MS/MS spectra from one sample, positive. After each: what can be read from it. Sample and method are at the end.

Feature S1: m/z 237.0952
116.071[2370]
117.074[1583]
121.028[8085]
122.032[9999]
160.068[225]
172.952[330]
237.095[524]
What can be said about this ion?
Composition C12H14NO4+; not identified further. The selected precursor is its M+1 isotope peak. Retention time: 123 s.

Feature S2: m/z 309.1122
75.960[154]
85.029[905] <C4H5O2+>
97.028[181] <C5H5O2+>
111.117[294]
145.050[169] <C6H9O4+ loss of C13H8>
182.190[161]
184.830[191]
277.086[1034] <C18H13O3+ loss of CH4O>
279.067[191]
294.089[2536] <C18H14O4+•>
309.112[9999] <precursor>
What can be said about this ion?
Best ion formula, uncertain: C19H17O4+. (p = 0.60). Retention time: 127 s.
Candidates, with the chance of each: 2-hydroxy-1,7,8-trimethoxypyrene, COc1cc2ccc3cc(O)c(OC)c4ccc(c1OC)c2c34 as [M+H]+: 7%; COc1cc(-c2cc(CO)cc3cc(OC)c(O)cc23)ccc1O as [M+H-H2O]+: 3%; something else: 90%

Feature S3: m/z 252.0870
87.008[117]
103.054[246]
118.065[520] <C8H8N+ loss of C4H6O5>
120.081[9999] <C8H10N+ phenylalanine immonium>
146.060[1640] <C9H8NO+ loss of C3H6O4>
166.087[312]
188.071[3449] <C11H10NO2+ loss of CH2O2 + H2O>
192.065[147]
206.081[9306] <C11H12NO3+ loss of CH2O2>
Identity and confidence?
[M+H]+ of C12H13NO5, probably n-carboxyacetyl-d-phenylalanine, O=C(O)CC(=O)NC(Cc1ccccc1)C(=O)O. Likely class: Carboxylic acids and derivatives. (p = 0.75). Retention time: 132 s.
Candidates for C12H13NO5 [M+H]+, with the chance of each: n-carboxyacetyl-d-phenylalanine, O=C(O)CC(=O)NC(Cc1ccccc1)C(=O)O: 75%; something else: 25%

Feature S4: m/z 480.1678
91.054[965] <C7H7+>
119.049[2951] <C8H7O+>
137.060[9999] <C8H9O2+>
147.044[1872] <C9H7O2+>
151.075[2849] <C9H11O2+>
161.060[1963] <C10H9O2+>
175.076[5771] <C11H11O2+>
179.070[1706] <C10H11O3+>
187.075[3147] <C12H11O2+>
189.091[1141] <C12H13O2+>
205.086[1521] <C12H13O3+>
217.085[967] <C13H13O3+>
279.103[973] <C18H15O3+>
291.102[1427]
309.112[1577] <C19H17O4+ loss of C4H13NO4S>
311.128[1071] <C19H19O4+ loss of C4H11NO4S>
323.127[1466] <C20H19O4+ loss of C3H11NO4S>
341.140[1012] <C20H21O5+ loss of C3H9NO3S>
Identity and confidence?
Best ion formula, uncertain: C23H30NO8S+. (p = 0.90). Retention time: 132 s.

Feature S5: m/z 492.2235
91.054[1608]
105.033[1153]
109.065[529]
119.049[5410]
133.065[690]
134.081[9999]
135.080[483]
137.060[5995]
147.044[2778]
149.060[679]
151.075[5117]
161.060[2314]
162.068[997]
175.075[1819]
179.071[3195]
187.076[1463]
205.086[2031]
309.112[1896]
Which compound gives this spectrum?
Formula candidates: C25H34NO9+ (score 0.85, explains 95%). If right, neutral C25H30O9, [M+NH4]+. Assuming C25H34NO9+: assigned ions: 205.086 C12H13O3+, 187.076 C12H11O2+, 179.071 C10H11O3+, 175.075 C11H11O2+, 161.060 C10H9O2+, 151.075 C9H11O2+, 149.060 C9H9O2+, 147.044 C9H7O2+, 137.060 C8H9O2+, 135.080 C9H11O+, 133.065 C9H9O+, 119.049 C8H7O+, 109.065 C7H9O+, 105.033 C7H5O+, 91.054 C7H7+. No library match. Retention time: 133 s.

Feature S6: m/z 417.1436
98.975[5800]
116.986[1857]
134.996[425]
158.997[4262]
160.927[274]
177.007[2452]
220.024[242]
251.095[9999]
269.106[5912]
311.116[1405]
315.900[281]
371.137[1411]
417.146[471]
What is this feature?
Likely metal adduct ion. (p = 0.65). Retention time: 135 s.

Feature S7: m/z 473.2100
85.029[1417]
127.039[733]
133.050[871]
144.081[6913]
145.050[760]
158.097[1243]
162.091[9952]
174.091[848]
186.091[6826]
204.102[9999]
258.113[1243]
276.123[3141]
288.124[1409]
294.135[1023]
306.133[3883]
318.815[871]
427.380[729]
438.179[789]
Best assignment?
Small ions: 158.097 C11H12N+, 145.050 C6H9O4+, 144.081 C10H10N+, 133.050 C5H9O4+, 127.039 C6H7O3+, 85.029 C4H5O2+. Formula: undetermined. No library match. Retention time: 139 s.

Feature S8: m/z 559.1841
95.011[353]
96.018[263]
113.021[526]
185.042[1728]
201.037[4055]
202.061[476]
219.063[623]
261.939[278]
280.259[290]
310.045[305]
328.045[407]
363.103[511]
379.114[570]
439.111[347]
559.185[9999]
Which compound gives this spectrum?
Formula candidates: C24H32N4NaO8S+ (score 0.11, explains 95%). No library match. Retention time: 154 s.

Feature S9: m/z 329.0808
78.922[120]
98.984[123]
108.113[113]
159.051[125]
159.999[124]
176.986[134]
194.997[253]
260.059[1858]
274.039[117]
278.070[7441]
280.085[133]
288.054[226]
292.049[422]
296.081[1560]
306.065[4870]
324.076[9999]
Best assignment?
Likely metal adduct ion. (p = 0.52). Retention time: 154 s.

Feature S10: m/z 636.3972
81.070[4226] <C6H9+>
85.029[4868] <C4H5O2+>
95.086[3515] <C7H11+>
97.029[4289] <C5H5O2+>
107.086[4423] <C8H11+>
109.101[9999] <C8H13+>
119.085[2912] <C9H11+>
121.101[4372] <C9H13+>
127.039[3476] <C6H7O3+>
127.112[6025] <C8H15O+>
133.050[2605] <C5H9O4+>
135.117[2851] <C10H15+>
145.050[3906] <C6H9O4+>
149.132[5532] <C11H17+>
187.148[2898] <C14H19+>
203.180[4526] <C15H23+>
259.081[2595] <C11H15O7+>
271.242[2661] <C20H31+>
Annotation?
C31H58NO12+; most likely C31H54O12 as [M+NH4]+. No structure assigned. (p = 0.83). Retention time: 218 s.

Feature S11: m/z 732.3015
89.039[120]
98.062[102]
117.034[738] <C8H5O+>
137.060[1599] <C8H9O2+>
145.028[3252] <C9H5O2+>
149.059[142]
151.075[186]
163.075[206]
175.076[105]
177.055[9999] <C10H9O3+>
189.091[176]
203.106[459] <C13H15O2+>
247.060[404] <C13H11O5+>
327.160[181]
Which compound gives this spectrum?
Tentatively COc1cc(C=CC(=O)OCC(Cc2ccc(O)c(OC)c2)C(COC(=O)C=Cc2ccc(O)c(OC)c2)Cc2ccc(O)c(OC)c2)ccc1O (C40H42O12, [M+NH4]+). Likely class: Dibenzylbutane lignans. (p = 0.65). Retention time: 291 s.
Candidates for C40H42O12 [M+NH4]+, with the chance of each: COc1cc(C=CC(=O)OCC(Cc2ccc(O)c(OC)c2)C(COC(=O)C=Cc2ccc(O)c(OC)c2)Cc2ccc(O)c(OC)c2)ccc1O: 65%; COc1ccc(C=CC(=O)OCC(Cc2ccc(O)c(OC)c2)C(COC(=O)C=Cc2ccc(O)c(OC)c2)Cc2ccc(O)c(OC)c2)cc1O: 7%; something else: 28%

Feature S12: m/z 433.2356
79.054[1844] <C6H7+>
81.070[4672] <C6H9+>
93.070[2439] <C7H9+>
95.086[4502] <C7H11+>
98.984[4709] <H4O4P+>
107.086[1605] <C8H11+>
109.101[2837] <C8H13+>
119.086[2541] <C9H11+>
121.102[2364] <C9H13+>
123.117[1908] <C9H15+>
133.101[1473] <C10H13+>
135.117[2352] <C10H15+>
149.133[1814] <C11H17+>
159.117[1335] <C12H15+>
173.021[1597] <C3H10O6P+>
243.210[2120] <C18H27+ loss of C3H11O7P>
261.221[5624] <C18H29O+ loss of C3H9O6P>
335.258[9999] <C21H35O3+ loss of H3PO4>
Annotation?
C21H38O7P+; most likely C21H37O7P as [M+H]+. No structure assigned. Likely class: Glycerophospholipids. (p = 0.91). Retention time: 297 s.

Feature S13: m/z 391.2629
81.070[2961] <C6H9+>
93.070[3288] <C7H9+>
95.049[3525] <C6H7O+>
105.070[3747] <C8H9+>
119.086[4172] <C9H11+>
121.101[3029] <C9H13+>
133.101[2263] <C10H13+>
145.101[3352] <C11H13+>
149.023[4216]
157.101[2881] <C12H13+>
169.101[2096] <C13H13+>
171.117[3112] <C13H15+>
183.117[2008] <C14H15+>
197.132[1985] <C15H17+ loss of C12H18O2>
221.133[2054] <C17H17+ loss of C10H18O2>
235.148[1983] <C18H19+ loss of C9H16O2>
373.253[2176] <C27H33O+ loss of H2O>
391.264[9999] <precursor>
What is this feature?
Best ion formula, uncertain: C27H35O2+. A better scan would help confirm this. (p = 0.77). Retention time: 309 s.

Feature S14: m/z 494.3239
77.103[195]
79.055[235]
81.070[1401] <C6H9+>
93.070[236]
95.086[774] <C7H11+>
107.086[197]
109.101[235]
113.000[2296] <CH6O4P+>
121.101[256]
135.117[271]
156.964[1288]
169.026[4304] <C4H10O5P+>
177.901[242]
187.036[353]
245.228[264]
263.238[462] <C18H31O+>
337.274[9999] <C21H37O3+ loss of C3H12NO4P>
462.209[352]
What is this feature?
Best ion formula, uncertain: C24H49NO7P+. Likely class: Glycerophospholipids. (p = 0.75). Retention time: 311 s.

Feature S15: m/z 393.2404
81.070[971] <C6H9+>
83.086[1102] <C6H11+>
85.101[1028] <C6H13+>
95.086[1902] <C7H11+>
97.101[414] <C7H13+>
98.984[2688] <H4O4P+>
109.101[1167] <C8H13+>
111.117[124]
120.966[118]
123.117[486] <C9H15+>
155.010[9999] <C3H8O5P+>
169.026[120]
239.238[510] <C16H31O+ loss of C3H7O5P>
Best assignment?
Composition C19H38O6P+; not identified further. Likely class: Glycerophospholipids. (p = 0.99). Retention time: 316 s.

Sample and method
Organism: Cucumis melo
MS platform: q-exactive
Sample: time: 45 days plant; treatment: seed bacterization with Bacillus subtilis 3610; material: stem
Project: Bacterized plants 2 - control and 3610
MassIVE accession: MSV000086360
